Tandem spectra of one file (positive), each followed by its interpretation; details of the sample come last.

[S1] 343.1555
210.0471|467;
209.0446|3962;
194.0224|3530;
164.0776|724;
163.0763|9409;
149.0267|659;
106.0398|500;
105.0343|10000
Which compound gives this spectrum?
Tentatively Di(propylene glycol) dibenzoate, CC(COCC(C)OC(=O)c1ccccc1)OC(=O)c1ccccc1 (C20H22O5, [M+H]+). Likely class: Benzene and substituted derivatives. (p = 0.59). Observed at 414 s.
Chance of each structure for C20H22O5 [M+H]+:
0.59 Di(propylene glycol) dibenzoate, CC(COCC(C)OC(=O)c1ccccc1)OC(=O)c1ccccc1
0.18 2-(2-benzoyloxypropoxy)propyl benzoate, CC(COC(=O)c1ccccc1)OCC(C)OC(=O)c1ccccc1
0.11 3-(3-benzoyloxypropoxy)propyl benzoate, O=C(OCCCOCCCOC(=O)c1ccccc1)c1ccccc1
0.04 2-(1-benzoyloxypropan-2-yloxy)propyl benzoate, CC(COC(=O)c1ccccc1)OC(C)COC(=O)c1ccccc1
0.08 something else
Peaks:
105.0343: C7H5O+
163.0763: C10H11O2+
194.0224: C9H6O5+•
209.0446: C10H9O5+

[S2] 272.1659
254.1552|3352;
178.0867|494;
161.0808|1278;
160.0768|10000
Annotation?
Likely formula C17H21NO2 ([M+H]+, ion C17H22NO2+). (p = 0.90). Observed at 410 s.
Peaks:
160.0768: C10H10NO+
178.0867: C10H12NO2+ (C7H10 lost)
254.1552: C17H20NO+ (H2O lost)

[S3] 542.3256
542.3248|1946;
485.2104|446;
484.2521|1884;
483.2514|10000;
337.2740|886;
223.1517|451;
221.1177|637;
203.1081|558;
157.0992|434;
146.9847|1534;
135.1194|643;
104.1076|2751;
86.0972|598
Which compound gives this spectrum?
Likely formula C26H50NO7P ([M+Na]+, ion C26H50NNaO7P+). Likely class: Glycerophospholipids. (p = 0.97). Observed at 386 s.
Peaks:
86.0972: C5H12N+
104.1076: C5H14NO+
146.9847: C4H4O4P+
203.1081: C13H15O2+
221.1177: C13H17O3+
483.2514: C23H41NaO7P+ (C3H9N lost)
542.3248: C26H50NNaO7P+ precursor

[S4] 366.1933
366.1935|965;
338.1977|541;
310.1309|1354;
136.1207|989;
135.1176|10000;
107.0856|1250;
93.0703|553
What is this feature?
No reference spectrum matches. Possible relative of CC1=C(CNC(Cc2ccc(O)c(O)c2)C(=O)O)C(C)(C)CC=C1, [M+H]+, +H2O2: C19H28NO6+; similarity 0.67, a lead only. Formula: undetermined. Neutral losses: C4H8 to 310.1309. By mass alone: 135.1176 C10H15+, 107.0856 C8H11+, 93.0703 C7H9+. Observed at 293 s.

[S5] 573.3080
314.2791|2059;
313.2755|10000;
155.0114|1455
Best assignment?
Probably LPI 16:0, C25H49O12P, as [M+H]+. (p = 0.90). Observed at 391 s.
Peaks:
155.0114: C3H8O5P+
313.2755: C19H37O3+

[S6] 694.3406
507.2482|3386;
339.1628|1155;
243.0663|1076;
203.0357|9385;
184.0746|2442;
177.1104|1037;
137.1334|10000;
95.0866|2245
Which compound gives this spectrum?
Tentatively 8-geranyloxypsoralen, CC(C)=CCCC(C)=CCOc1c2occc2cc2ccc(=O)oc12 (C21H22O4, [2M+NH4]+). Likely class: Prenol lipids. Another ion of the same compound would help confirm this. (p = 0.55). Observed at 439 s.
Peaks:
95.0866: C7H11+
137.1334: C10H17+
184.0746: C9H12O4+•
203.0357: C11H7O4+
243.0663: C14H11O4+

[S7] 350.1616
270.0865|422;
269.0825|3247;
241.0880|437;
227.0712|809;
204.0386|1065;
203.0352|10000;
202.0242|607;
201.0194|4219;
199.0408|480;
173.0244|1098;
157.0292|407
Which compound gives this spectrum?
Tentatively CCOC(C)(C)C(O)COc1c2occc2cc2ccc(=O)oc12 (C18H20O6, [M+NH4]+). Likely class: Coumarins and derivatives. (p = 0.57). Observed at 311 s.
Chance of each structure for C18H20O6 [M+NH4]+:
0.57 CCOC(C)(C)C(O)COc1c2occc2cc2ccc(=O)oc12
0.43 something else
Peaks:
203.0352: C11H7O4+
241.0880: C15H13O3+
269.0825: C16H13O4+ (C2H11NO2 lost)

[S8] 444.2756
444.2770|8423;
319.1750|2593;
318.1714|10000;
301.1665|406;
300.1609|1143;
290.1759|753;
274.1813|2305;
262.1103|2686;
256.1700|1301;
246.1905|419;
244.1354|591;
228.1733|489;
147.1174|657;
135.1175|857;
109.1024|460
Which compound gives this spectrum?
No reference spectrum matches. Formula candidates: C26H38NO5+, score 0.55. Assuming C26H38NO5+: main product ions: 318.1714 C18H24NO4+, 300.1609 C18H22NO3+, 290.1759 C17H24NO3+, 274.1813 C17H24NO2+, 262.1103 C14H16NO4+, 256.1700 C17H22NO+, 244.1354 C15H18NO2+, 147.1174 C11H15+, 135.1175 C10H15+, 109.1024 C8H13+. Observed at 389 s.

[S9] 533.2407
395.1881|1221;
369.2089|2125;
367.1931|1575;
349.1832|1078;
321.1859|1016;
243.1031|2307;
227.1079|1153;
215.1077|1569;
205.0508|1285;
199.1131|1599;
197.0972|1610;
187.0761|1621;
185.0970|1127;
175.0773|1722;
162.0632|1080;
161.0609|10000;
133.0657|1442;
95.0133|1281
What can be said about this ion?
[M+H]+ of C28H36O10; a weak lead is Nomilinic acid, CC(=O)OC(CC(=O)O)C1(C)C(C(C)(C)O)CC(=O)C2(C)C1CCC1(C)C(c3ccoc3)OC(=O)C3OC312 or something close to it. (p = 0.51). Observed at 313 s.
Chance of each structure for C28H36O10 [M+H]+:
0.30 Nomilinic acid, CC(=O)OC(CC(=O)O)C1(C)C(C(C)(C)O)CC(=O)C2(C)C1CCC1(C)C(c3ccoc3)OC(=O)C3OC312
0.06 CC(=O)OC(C)(C)C1C(=O)CC2(C)C(CCC3(C)C(c4ccoc4)OC(=O)C4OC432)C1(C)C(O)CC(=O)O
0.05 CC(=O)OC1CC2C(C)(C)OC(=O)CC(O)C2(C)C2C(O)CC3(C)C(c4ccoc4)OC(=O)C4OC43C12C
0.59 something else
Peaks:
95.0133: C5H3O2+
133.0657: C9H9O+
161.0609: C10H9O2+
175.0773: C11H11O2+
185.0970: C13H13O+
187.0761: C12H11O2+
197.0972: C14H13O+
199.1131: C14H15O+
205.0508: C11H9O4+
215.1077: C14H15O2+
227.1079: C15H15O2+
243.1031: C15H15O3+
321.1859: C22H25O2+
349.1832: C23H25O3+
367.1931: C23H27O4+
369.2089: C23H29O4+
395.1881: C24H27O5+

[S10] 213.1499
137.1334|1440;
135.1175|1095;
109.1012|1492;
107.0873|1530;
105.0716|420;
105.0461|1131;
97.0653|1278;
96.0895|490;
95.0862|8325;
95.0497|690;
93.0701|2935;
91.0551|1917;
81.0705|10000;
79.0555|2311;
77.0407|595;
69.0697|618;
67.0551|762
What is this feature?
Likely formula C12H20O3 ([M+H]+, ion C12H21O3+). (p = 0.90). Observed at 315 s.
Peaks:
67.0551: C5H7+
69.0697: C5H9+
79.0555: C6H7+
81.0705: C6H9+
91.0551: C7H7+
93.0701: C7H9+
95.0497: C6H7O+
95.0862: C7H11+
97.0653: C6H9O+
109.1012: C8H13+
135.1175: C10H15+ (C2H6O3 lost)
137.1334: C10H17+ (C2H4O3 lost)

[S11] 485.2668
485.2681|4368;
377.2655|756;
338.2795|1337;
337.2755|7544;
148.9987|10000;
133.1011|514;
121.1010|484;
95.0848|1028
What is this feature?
[M+Na]+ of C23H43O7P; a weak lead is CCCCCC=CCC=CCCCCCCCC(=O)OCC(O)COP(=O)(O)OCC or something close to it. Likely class: Glycerophospholipids. (p = 0.52). Observed at 433 s.
Chance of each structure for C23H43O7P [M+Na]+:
0.35 CCCCCC=CCC=CCCCCCCCC(=O)OCC(O)COP(=O)(O)OCC
0.07 CCCCCC=CCC=CCCCCCCCC(=O)OCC(O)COP(=O)(OC)OC (in silico)
0.58 something else
Peaks:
95.0848: C7H11+
121.1010: C9H13+
133.1011: C10H13+
148.9987: C2H7NaO4P+
337.2755: C21H37O3+
377.2655: C21H38NaO4+
485.2681: C23H43NaO7P+ precursor

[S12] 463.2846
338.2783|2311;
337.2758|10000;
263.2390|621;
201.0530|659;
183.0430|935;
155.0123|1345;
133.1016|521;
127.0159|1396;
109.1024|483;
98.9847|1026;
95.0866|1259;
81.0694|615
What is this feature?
[M+H]+ of C23H43O7P; a weak lead is CCCCCC=CCC=CCCCCCCCC(=O)OCC(O)COP(=O)(O)OCC or something close to it. Likely class: Glycerophospholipids. (p = 0.53). Observed at 433 s.
Chance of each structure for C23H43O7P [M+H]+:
0.41 CCCCCC=CCC=CCCCCCCCC(=O)OCC(O)COP(=O)(O)OCC
0.05 CCCCCC=CCC=CCCCCCCCC(=O)OC(CO)COP(=O)(O)OCC (in silico)
0.54 something else
Peaks:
81.0694: C6H9+
95.0866: C7H11+
98.9847: H4O4P+
109.1024: C8H13+
127.0159: C2H8O4P+
133.1016: C10H13+
183.0430: C5H12O5P+
201.0530: C5H14O6P+
263.2390: C18H31O+
337.2758: C21H37O3+

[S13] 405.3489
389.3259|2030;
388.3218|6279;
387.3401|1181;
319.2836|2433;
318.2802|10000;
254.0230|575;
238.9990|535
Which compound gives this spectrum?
Likely formula C25H44N2O2 ([M+H]+, ion C25H45N2O2+). (p = 0.78). Observed at 372 s.
Peaks:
318.2802: C21H36NO+ (C4H9NO lost)
387.3401: C25H43N2O+ (H2O lost)
388.3218: C25H42NO2+ (NH3 lost)

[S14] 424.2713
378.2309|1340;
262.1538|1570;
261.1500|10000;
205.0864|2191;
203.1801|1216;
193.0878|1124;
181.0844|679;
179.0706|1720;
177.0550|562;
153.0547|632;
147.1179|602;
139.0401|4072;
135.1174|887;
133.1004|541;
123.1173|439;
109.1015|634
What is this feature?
Ion formula probably C23H38NO6+. (p = 0.77). Observed at 307 s.
Peaks:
109.1015: C8H13+
123.1173: C9H15+
135.1174: C10H15+
139.0401: C7H7O3+
147.1179: C11H15+
153.0547: C8H9O3+
177.0550: C10H9O3+
179.0706: C10H11O3+
193.0878: C11H13O3+
203.1801: C15H23+
205.0864: C12H13O3+
261.1500: C16H21O3+
378.2309: C21H32NO5+ (C2H6O lost)

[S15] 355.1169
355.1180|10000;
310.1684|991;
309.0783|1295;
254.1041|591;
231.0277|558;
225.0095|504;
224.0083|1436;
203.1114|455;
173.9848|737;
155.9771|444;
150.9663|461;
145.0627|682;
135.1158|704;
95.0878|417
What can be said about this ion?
The ion is C18H20NaO6+. A better scan would help confirm this. Observed at 312 s.

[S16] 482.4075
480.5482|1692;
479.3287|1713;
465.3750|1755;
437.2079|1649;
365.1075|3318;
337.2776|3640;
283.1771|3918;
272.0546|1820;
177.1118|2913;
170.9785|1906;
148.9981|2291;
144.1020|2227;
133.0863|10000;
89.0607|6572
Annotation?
The ion is C25H56NO7+. Likely class: Organooxygen compounds. A better scan would help confirm this. (p = 0.93). Observed at 455 s.
Peaks:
283.1771: C12H27O7+

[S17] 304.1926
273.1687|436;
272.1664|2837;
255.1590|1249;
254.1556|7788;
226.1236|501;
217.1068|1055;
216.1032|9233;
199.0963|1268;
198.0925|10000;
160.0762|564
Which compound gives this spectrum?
The ion is C18H26NO3+. (p = 0.93). Observed at 381 s.
Peaks:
160.0762: C10H10NO+
216.1032: C13H14NO2+ (C5H12O lost)
226.1236: C15H16NO+ (C3H10O2 lost)
254.1556: C17H20NO+ (CH6O2 lost)
272.1664: C17H22NO2+ (CH4O lost)

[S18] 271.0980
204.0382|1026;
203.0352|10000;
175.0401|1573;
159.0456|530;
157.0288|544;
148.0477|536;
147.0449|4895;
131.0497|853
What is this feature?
Tentatively Imperatorin, CC(C)=CCOc1c2occc2cc2ccc(=O)oc12 (C16H14O4, [M+H]+). Likely class: Coumarins and derivatives. (p = 0.61). Observed at 353 s.
Chance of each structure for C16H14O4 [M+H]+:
0.61 Imperatorin, CC(C)=CCOc1c2occc2cc2ccc(=O)oc12
0.09 isoimperatorin, CC(C)=CCOc1c2ccoc2cc2oc(=O)ccc12
0.09 9-(2-methylbut-3-en-2-yloxy)furo[3,2-g]chromen-7-one, C=CC(C)(C)Oc1c2occc2cc2ccc(=O)oc12
0.21 something else
Peaks:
131.0497: C9H7O+
147.0449: C9H7O2+
159.0456: C10H7O2+
175.0401: C10H7O3+ (C6H8O lost)
203.0352: C11H7O4+ (C5H8 lost)

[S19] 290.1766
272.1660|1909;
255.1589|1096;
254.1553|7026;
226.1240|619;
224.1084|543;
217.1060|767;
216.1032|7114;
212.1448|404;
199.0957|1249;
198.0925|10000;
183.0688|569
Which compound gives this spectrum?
The ion is C17H24NO3+. (p = 0.97). Observed at 345 s.
Peaks:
212.1448: C15H18N+ (C2H6O3 lost)
216.1032: C13H14NO2+ (C4H10O lost)
224.1084: C15H14NO+ (C2H10O2 lost)
226.1240: C15H16NO+ (C2H8O2 lost)
254.1553: C17H20NO+ (2 H2O lost)
272.1660: C17H22NO2+ (H2O lost)

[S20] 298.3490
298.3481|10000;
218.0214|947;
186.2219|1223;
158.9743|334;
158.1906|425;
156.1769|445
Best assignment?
The ion is C20H44N+. Observed at 416 s.

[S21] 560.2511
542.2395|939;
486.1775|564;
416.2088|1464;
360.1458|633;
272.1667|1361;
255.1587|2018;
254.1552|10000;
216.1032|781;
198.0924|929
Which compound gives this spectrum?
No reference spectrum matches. Formula candidates: C27H39NNaO10+, score 0.18. Observed at 305 s.

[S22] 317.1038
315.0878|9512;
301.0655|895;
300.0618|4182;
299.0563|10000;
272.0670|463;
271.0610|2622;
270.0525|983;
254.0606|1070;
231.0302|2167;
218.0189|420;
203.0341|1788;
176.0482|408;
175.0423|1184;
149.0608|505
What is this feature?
Likely formula C17H16O6 ([M+H]+, ion C17H17O6+). Observed at 304 s.

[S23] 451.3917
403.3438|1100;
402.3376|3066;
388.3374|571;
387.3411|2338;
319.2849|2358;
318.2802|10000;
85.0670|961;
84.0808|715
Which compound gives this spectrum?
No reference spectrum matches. Formula candidates: C27H51N2O3+, score 0.76. If right, neutral C27H50N2O3, [M+H]+. Assuming C27H51N2O3+: fragments: 402.3376 C26H44NO2+, 387.3411 C25H43N2O+, 318.2802 C21H36NO+, 84.0808 C5H10N+. Observed at 392 s.

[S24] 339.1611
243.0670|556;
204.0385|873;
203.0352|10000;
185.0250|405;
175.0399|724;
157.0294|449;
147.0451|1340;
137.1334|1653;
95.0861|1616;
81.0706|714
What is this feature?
Likely 8-geranyloxypsoralen, CC(C)=CCCC(C)=CCOc1c2occc2cc2ccc(=O)oc12 or a close isomer (C21H22O4, [M+H]+). Likely class: Coumarins and derivatives. (p = 0.71). Observed at 436 s.
Chance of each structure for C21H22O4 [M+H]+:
0.26 8-geranyloxypsoralen, CC(C)=CCCC(C)=CCOc1c2occc2cc2ccc(=O)oc12
0.08 CC1=C(COc2c3occc3cc3ccc(=O)oc23)CC(C)(C)CC1
0.66 something else
Peaks:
81.0706: C6H9+
95.0861: C7H11+
137.1334: C10H17+
147.0451: C9H7O2+
175.0399: C10H7O3+
203.0352: C11H7O4+
243.0670: C14H11O4+ (C7H12 lost)

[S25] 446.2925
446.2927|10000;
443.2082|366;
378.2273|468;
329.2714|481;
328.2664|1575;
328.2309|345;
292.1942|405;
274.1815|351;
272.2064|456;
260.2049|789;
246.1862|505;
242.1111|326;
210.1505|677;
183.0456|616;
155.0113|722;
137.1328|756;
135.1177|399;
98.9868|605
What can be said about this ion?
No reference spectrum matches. Formula: undetermined. By mass alone: 137.1328 C10H17+, 135.1177 C10H15+. Observed at 411 s.

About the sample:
Source given for the study: food metagenome
MS platform: maXis
Preparation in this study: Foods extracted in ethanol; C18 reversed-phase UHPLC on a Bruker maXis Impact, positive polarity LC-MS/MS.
Study design: Untargeted LC-MS/MS metabolomics of simple and complex foods extracted in ethanol, part of a global food survey (plate 1). Samples were run at different dilutions alongside solvent blanks and standard mixes.
Dose: 1x dilution
Extract: ethanol
Material: food
Method: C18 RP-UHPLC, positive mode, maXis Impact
Dataset: FOOD Project - Plate 1
Repository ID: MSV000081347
